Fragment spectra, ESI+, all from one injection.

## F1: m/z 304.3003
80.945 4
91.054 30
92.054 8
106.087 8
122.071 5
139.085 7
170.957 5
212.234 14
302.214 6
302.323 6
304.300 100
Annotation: Composition C21H38N+; not identified further. RT 599 s.

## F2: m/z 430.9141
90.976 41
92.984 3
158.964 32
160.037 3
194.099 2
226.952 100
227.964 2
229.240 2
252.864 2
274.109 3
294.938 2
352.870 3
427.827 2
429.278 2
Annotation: Likely inorganic or metal-containing ion. Estimated probability 0.80. RT 600 s.

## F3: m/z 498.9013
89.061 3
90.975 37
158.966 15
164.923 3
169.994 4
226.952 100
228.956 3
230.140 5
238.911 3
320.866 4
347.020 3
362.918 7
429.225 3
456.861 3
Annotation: Likely inorganic or metal-containing ion. Estimated probability 0.80. RT 600 s.

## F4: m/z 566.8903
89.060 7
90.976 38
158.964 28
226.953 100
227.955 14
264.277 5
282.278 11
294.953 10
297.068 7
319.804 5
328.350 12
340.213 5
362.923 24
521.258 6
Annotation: Likely inorganic or metal-containing ion. Estimated probability 0.80. RT 601 s.

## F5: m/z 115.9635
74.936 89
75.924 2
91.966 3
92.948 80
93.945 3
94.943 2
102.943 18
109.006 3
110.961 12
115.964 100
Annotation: Likely inorganic or metal-containing ion. Estimated probability 0.80. RT 601 s.

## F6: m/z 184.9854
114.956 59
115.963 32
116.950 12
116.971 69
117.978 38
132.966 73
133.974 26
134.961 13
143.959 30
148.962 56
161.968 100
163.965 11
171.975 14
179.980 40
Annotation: Likely inorganic or metal-containing ion. Estimated probability 0.80. RT 602 s.

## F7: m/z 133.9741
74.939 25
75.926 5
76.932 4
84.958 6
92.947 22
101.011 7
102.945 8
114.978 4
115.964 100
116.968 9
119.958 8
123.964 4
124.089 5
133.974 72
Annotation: Likely inorganic or metal-containing ion. Estimated probability 0.80. RT 602 s.

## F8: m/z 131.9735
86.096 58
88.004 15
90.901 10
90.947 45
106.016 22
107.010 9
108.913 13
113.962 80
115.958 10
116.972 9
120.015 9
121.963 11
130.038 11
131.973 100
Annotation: Likely inorganic or metal-containing ion. This scan alone may not settle the call. Estimated probability 0.78. RT 604 s.

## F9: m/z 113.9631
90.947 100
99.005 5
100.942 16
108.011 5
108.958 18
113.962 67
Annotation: Likely inorganic or metal-containing ion. Estimated probability 0.80. RT 605 s.

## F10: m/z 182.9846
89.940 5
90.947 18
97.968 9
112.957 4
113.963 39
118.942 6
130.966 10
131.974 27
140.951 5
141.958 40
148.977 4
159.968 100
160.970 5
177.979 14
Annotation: Likely inorganic or metal-containing ion. Estimated probability 0.80. RT 606 s.

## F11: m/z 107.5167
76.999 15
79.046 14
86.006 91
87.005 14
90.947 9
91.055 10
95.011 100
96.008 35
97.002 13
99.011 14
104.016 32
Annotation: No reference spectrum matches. Formula: undetermined. RT 609 s.

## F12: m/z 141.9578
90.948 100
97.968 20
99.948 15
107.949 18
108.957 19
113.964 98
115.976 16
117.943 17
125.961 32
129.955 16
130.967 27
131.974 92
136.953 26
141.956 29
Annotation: Likely inorganic or metal-containing ion. Estimated probability 0.80. RT 610 s.

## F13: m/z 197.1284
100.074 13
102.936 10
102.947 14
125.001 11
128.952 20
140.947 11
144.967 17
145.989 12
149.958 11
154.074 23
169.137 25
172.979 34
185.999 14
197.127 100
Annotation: Ion formula probably C10H17N2O2+. RT 611 s.

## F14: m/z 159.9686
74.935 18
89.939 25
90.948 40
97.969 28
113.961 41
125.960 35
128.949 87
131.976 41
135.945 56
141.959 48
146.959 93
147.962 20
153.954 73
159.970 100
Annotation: Likely inorganic or metal-containing ion. Estimated probability 0.80. RT 613 s.

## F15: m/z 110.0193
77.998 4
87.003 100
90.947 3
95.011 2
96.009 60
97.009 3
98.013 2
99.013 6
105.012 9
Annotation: Reads as magnesium adduct ion (MgC2H7O2Na+). Estimated probability 0.81. RT 613 s.

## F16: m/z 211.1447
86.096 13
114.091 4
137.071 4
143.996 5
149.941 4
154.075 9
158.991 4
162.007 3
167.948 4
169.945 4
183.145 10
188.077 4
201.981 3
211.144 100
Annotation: C11H19N2O2+; most likely C11H18N2O2 as [M+H]+. No structure assigned. RT 614 s.

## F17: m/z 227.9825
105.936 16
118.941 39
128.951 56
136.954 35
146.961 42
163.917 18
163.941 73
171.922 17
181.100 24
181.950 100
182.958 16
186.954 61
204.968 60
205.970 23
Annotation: Likely inorganic or metal-containing ion. This scan alone may not settle the call. Estimated probability 0.78. RT 621 s.

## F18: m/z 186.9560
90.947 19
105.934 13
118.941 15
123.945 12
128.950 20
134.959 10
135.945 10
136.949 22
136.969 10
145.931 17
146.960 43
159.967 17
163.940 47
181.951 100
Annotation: Likely inorganic or metal-containing ion. Estimated probability 0.80. RT 621 s.

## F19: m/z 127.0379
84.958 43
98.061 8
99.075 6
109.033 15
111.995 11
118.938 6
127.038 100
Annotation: Ion formula probably C6H7O3+. This scan alone may not settle the call. RT 624 s.

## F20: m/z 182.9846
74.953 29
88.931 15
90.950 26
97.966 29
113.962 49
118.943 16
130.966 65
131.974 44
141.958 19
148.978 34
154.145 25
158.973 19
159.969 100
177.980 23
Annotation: Likely inorganic or metal-containing ion. This scan alone may not settle the call. Estimated probability 0.78. RT 645 s.

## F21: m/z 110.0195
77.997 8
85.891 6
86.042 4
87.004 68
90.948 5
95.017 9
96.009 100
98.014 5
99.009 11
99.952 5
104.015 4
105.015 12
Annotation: Reads as magnesium adduct ion (MgC2H4N3O+). This scan alone may not settle the call. Estimated probability 0.89. RT 648 s.

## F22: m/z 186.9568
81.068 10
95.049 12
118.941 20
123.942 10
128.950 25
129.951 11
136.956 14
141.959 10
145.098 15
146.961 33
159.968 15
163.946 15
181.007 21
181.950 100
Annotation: Likely inorganic or metal-containing ion. This scan alone may not settle the call. Estimated probability 0.77. RT 653 s.

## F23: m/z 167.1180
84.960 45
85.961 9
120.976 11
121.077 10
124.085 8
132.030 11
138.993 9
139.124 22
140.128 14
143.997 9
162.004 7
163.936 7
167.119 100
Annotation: Ion formula probably C9H15N2O+. This scan alone may not settle the call. RT 664 s.

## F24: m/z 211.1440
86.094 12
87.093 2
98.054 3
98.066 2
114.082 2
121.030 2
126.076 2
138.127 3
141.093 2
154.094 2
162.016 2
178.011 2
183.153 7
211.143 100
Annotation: C11H19N2O2+; most likely C11H18N2O2 as [M+H]+. No structure assigned. RT 671 s.

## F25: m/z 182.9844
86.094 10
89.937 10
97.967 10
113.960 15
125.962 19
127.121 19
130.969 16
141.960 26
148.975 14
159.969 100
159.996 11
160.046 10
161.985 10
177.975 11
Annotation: Likely inorganic or metal-containing ion. This scan alone may not settle the call. Estimated probability 0.73. RT 684 s.

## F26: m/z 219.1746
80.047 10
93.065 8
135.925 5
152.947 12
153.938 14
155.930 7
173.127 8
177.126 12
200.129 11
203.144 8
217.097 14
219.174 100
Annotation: Ion formula probably C15H23O+. The call may need more than this one scan. RT 706 s.

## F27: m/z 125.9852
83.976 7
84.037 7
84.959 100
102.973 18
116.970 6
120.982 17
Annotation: Reads as calcium adduct ion (CaC3H4NO2+). Estimated probability 0.65. RT 736 s.

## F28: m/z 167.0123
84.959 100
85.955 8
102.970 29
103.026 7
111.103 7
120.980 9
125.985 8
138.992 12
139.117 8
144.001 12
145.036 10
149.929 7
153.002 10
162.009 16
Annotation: Likely inorganic or metal-containing ion. This scan alone may not settle the call. Estimated probability 0.77. RT 738 s.

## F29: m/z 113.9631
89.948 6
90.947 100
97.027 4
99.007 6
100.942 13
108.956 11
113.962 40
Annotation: Likely inorganic or metal-containing ion. Estimated probability 0.80. RT 740 s.

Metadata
Organism listed for the study: Homo sapiens
MS platform: maXis
Material: culture supernatant
Method: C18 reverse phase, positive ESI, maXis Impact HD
Medium: reinforced clostridial medium
Strain: Bacteroides fragilis CL07T12C05
Extract: SPE, 100% methanol elution
Setting: anaerobic
Data set: HMP cultures full set
Repository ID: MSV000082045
